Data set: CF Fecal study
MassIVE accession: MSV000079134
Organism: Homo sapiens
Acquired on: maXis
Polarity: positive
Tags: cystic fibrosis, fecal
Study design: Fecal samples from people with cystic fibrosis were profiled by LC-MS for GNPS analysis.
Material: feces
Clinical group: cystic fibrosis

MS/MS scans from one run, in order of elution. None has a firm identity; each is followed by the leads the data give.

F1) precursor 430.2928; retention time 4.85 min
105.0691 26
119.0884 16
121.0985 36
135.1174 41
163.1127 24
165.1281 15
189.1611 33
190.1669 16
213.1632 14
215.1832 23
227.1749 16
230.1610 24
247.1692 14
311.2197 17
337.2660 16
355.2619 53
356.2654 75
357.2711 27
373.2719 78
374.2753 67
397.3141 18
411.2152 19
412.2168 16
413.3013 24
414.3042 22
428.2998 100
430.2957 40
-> Losses from the precursor: C2H5NO2 to 355.2619. By mass alone: 135.1174 C10H15+, 105.0691 C8H9+.

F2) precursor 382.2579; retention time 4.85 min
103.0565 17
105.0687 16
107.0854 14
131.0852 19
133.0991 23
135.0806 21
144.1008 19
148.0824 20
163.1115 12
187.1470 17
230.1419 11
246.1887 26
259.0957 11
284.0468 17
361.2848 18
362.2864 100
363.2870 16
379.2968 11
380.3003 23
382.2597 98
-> By mass alone: 135.0806 C9H11O+, 131.0852 C10H11+, 107.0854 C8H11+.

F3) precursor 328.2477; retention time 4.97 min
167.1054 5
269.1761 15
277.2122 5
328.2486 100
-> The ion is C18H34NO4+. This scan alone may not settle the call.

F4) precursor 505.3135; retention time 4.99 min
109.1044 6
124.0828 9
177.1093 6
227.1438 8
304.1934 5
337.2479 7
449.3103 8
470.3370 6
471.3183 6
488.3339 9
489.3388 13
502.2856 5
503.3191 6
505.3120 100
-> The ion is C27H46NaO7+. This ion alone may not settle the call.

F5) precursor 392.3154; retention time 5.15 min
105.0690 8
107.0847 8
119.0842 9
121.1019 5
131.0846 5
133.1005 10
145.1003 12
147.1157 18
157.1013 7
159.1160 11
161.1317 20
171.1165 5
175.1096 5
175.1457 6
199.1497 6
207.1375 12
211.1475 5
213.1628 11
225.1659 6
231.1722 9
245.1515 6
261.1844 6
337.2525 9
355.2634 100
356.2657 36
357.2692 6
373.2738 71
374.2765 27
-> By mass alone: 171.1165 C13H15+, 161.1317 C12H17+, 159.1160 C12H15+, 157.1013 C12H13+, 147.1157 C11H15+, 145.1003 C11H13+, 133.1005 C10H13+, 121.1019 C9H13+, 107.0847 C8H11+, 105.0690 C8H9+.

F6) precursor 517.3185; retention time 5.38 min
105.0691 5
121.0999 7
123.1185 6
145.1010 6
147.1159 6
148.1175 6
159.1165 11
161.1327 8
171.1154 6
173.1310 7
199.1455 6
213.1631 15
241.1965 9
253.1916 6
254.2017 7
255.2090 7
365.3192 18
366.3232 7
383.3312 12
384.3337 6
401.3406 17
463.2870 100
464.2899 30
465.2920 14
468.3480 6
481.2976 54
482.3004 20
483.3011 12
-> Losses from the precursor: 2 H2O to 481.2976, 3 H2O to 463.2870. By mass alone: 161.1327 C12H17+, 159.1165 C12H15+, 147.1159 C11H15+, 145.1010 C11H13+, 105.0691 C8H9+.

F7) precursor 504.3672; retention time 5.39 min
121.1011 7 C9H13+
131.0866 6
133.1029 7
135.1144 9
143.0847 10 C11H11+
145.1024 11
157.1010 8 C12H13+
159.1174 13 C12H15+
171.1177 13
173.1319 8 C13H17+
185.1318 11 C14H17+
198.1400 6
199.1493 15
201.1640 7 C15H21+
211.1477 12 C16H19+
225.1652 9
227.1786 14 C17H23+
239.1796 9 C18H23+
241.1982 8
253.1960 17 C19H25+
255.2126 6
281.2199 6
337.2574 9
379.2982 19 C27H39O+ (loss of C3H11NO4)
454.3311 100 C29H44NO3+ (loss of CH6O2)
468.3445 17 C30H46NO3+ (loss of 2 H2O)
472.3416 59 C29H46NO4+ (loss of CH4O)
490.3504 8 C29H48NO5+ (loss of CH2)
-> Ion formula probably C30H50NO5+.

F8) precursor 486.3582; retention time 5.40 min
129.0582 8
145.1000 20 C11H13+
147.1174 8 C11H15+
159.1167 17 C12H15+
161.1283 8
162.1117 45 C7H16NO3+
163.1078 10
189.1633 10 C14H21+
199.1484 11 C15H19+
227.1776 12
241.1958 14 C18H25+
255.2085 12
319.2244 10 C20H31O3+ (loss of C10H17NO)
367.2947 14
368.3054 10
413.3036 100 C27H41O3+ (loss of C3H7NO)
414.3112 48 C27H42O3+•
431.3146 71 C27H43O4+ (loss of C3H5N)
432.3184 22
433.3211 9
454.3297 10 C29H44NO3+ (loss of CH4O)
468.3499 12
469.3434 11
471.3073 15
472.3248 8
484.2690 14
484.3607 30
486.3590 15 precursor
-> Ion formula probably C30H48NO4+.
